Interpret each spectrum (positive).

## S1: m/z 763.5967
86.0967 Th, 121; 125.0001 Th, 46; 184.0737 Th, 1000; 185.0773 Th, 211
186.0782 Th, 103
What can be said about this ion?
Tentative composition C41H84N2O8P+. Observed at 8.8 min.
Peak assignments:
  184.0737: C5H15NO4P+
  125.0001: C2H6O4P+
  86.0967: C5H12N+

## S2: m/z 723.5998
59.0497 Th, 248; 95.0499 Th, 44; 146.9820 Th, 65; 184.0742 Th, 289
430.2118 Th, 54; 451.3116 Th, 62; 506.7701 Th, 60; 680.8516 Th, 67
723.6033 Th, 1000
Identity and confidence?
No confident formula. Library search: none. Observed at 8.9 min.

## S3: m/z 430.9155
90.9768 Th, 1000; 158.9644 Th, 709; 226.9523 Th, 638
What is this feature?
Reads as salt cluster ion (C6H6O12Na7+). Observed at 9.0 min.

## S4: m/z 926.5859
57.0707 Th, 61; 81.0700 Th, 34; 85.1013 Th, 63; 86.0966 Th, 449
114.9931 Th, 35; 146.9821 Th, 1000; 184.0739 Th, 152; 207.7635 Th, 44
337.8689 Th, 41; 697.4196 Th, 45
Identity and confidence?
No confident formula. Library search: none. Observed at 9.0 min.

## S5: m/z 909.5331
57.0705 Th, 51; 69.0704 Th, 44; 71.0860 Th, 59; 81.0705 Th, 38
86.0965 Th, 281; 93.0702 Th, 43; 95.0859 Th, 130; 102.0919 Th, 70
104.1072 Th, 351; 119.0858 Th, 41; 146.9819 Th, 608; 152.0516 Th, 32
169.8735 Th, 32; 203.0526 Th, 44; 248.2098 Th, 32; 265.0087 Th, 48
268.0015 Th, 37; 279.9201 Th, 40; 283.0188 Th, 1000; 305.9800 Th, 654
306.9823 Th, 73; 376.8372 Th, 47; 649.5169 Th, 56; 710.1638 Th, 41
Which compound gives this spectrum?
No confident formula. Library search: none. Observed at 9.2 min.

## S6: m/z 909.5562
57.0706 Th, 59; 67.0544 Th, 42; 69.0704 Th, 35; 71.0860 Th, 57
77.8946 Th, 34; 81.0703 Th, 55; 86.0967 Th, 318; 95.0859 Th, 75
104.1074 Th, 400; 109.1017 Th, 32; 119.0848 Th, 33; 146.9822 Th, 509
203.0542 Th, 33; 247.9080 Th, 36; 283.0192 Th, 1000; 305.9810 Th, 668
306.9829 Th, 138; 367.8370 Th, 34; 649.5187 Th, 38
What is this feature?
No confident formula. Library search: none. Observed at 9.2 min.

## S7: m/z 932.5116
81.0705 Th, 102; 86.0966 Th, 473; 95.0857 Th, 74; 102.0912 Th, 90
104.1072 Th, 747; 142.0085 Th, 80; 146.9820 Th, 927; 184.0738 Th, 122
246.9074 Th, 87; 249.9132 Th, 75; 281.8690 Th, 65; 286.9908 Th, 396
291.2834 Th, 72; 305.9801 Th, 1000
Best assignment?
No confident formula. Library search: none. Observed at 9.3 min.

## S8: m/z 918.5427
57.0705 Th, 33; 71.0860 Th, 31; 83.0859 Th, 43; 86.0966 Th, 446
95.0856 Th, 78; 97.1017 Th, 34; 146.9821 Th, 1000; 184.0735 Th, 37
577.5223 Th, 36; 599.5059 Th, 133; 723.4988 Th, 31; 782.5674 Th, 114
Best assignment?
No confident formula. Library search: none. Observed at 9.3 min.

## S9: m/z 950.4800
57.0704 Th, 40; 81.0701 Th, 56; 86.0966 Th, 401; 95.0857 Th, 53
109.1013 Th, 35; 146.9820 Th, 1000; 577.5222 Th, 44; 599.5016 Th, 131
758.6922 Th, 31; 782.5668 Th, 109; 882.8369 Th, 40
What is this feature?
No confident formula. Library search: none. Observed at 9.4 min.

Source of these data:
Sample metadata: blank injection
